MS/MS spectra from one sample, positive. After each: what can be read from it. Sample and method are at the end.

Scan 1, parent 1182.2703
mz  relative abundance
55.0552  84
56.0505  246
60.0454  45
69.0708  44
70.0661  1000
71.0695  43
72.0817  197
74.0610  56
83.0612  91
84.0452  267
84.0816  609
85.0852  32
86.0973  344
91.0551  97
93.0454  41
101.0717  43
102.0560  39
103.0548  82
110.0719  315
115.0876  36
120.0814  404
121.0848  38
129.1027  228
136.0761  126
Not annotated. Eluted at 5.7 min.

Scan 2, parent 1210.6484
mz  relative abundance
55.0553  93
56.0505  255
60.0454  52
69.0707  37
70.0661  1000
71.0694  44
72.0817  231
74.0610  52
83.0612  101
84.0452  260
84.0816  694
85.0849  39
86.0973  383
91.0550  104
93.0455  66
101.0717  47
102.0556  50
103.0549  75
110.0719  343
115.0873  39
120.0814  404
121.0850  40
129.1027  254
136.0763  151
Not annotated. Eluted at 5.8 min.

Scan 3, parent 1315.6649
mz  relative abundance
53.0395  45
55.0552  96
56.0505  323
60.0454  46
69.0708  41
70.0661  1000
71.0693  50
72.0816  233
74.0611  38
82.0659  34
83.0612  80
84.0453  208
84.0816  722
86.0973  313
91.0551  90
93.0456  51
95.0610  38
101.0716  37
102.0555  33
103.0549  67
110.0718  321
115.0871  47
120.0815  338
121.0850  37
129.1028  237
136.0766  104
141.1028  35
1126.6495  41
No confident match or formula. Eluted at 5.8 min.

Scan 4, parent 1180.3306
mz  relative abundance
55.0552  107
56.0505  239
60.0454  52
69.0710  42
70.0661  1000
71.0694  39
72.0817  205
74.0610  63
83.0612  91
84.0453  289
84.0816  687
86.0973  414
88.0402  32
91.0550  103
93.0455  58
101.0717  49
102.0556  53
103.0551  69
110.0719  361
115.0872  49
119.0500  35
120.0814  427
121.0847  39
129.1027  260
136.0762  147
No annotation. Eluted at 5.8 min.

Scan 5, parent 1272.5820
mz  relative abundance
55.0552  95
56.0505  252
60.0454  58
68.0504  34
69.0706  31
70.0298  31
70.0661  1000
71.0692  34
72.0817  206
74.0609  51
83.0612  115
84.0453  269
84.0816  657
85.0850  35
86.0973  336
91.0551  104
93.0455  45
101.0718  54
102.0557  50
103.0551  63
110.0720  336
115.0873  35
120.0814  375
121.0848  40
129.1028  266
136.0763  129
Unassigned. Eluted at 5.8 min.

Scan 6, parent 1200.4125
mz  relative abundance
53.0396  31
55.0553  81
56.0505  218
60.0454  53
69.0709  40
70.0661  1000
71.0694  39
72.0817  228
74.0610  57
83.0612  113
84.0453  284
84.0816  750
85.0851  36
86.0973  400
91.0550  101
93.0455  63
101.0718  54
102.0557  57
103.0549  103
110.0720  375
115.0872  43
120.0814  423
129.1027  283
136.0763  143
No annotation. Eluted at 5.8 min.

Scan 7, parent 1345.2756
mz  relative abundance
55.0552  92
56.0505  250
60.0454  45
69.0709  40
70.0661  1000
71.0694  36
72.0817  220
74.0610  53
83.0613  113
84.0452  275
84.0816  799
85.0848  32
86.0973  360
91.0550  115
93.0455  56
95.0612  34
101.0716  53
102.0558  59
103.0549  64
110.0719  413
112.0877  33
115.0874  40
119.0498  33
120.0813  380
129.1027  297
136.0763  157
Unassigned. Eluted at 5.8 min.

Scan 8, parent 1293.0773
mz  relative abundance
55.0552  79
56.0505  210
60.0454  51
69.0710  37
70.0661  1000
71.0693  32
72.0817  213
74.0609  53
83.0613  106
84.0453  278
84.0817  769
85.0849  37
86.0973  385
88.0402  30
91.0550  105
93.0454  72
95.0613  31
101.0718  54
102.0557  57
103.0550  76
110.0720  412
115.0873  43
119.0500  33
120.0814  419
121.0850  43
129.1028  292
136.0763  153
Not annotated. Eluted at 5.8 min.

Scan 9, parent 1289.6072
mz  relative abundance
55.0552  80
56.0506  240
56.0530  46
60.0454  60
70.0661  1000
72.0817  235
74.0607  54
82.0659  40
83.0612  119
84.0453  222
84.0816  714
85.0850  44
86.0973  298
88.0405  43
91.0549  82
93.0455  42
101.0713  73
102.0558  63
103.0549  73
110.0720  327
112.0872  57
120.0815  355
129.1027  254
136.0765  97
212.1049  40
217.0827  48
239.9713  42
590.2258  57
Unknown. Eluted at 5.8 min.

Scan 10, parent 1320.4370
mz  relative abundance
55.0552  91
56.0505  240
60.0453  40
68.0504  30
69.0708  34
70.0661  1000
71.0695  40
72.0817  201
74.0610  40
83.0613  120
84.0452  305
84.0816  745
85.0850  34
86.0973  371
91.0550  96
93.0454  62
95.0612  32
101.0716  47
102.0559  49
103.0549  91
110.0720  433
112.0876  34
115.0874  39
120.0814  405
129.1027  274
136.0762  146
No annotation. Eluted at 5.8 min.

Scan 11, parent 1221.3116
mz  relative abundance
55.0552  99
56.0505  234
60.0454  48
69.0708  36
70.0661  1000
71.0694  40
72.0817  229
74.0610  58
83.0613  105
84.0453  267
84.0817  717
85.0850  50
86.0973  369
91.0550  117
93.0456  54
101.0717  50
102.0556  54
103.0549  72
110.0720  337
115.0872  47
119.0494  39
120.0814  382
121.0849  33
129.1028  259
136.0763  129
Not annotated. Eluted at 5.8 min.

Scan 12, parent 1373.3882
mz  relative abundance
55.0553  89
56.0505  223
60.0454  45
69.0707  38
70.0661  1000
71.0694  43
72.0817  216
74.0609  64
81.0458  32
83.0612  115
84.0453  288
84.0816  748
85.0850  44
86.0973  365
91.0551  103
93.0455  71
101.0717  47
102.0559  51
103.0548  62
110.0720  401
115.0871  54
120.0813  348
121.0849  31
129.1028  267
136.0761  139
Unassigned. Eluted at 5.8 min.

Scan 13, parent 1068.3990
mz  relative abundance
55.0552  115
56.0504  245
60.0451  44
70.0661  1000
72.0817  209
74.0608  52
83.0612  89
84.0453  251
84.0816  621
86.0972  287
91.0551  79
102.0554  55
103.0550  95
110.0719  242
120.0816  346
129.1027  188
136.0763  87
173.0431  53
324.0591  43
Not annotated. Eluted at 5.8 min.

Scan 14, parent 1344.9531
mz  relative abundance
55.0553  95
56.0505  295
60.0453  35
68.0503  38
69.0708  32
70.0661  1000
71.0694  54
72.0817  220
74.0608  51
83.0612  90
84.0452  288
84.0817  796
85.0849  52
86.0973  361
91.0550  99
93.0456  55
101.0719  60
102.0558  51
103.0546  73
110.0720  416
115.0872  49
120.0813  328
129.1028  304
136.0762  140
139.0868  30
No annotation. Eluted at 5.8 min.

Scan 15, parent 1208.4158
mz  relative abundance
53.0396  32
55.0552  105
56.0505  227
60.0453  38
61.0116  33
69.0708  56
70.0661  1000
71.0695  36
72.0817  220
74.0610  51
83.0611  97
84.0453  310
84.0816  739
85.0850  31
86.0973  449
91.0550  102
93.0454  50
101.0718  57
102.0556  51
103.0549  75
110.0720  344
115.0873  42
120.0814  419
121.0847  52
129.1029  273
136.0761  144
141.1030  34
No annotation. Eluted at 5.8 min.

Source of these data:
Sample origin: Mus musculus domesticus
Acquired on: Q Exactive
Material: serum
Dataset: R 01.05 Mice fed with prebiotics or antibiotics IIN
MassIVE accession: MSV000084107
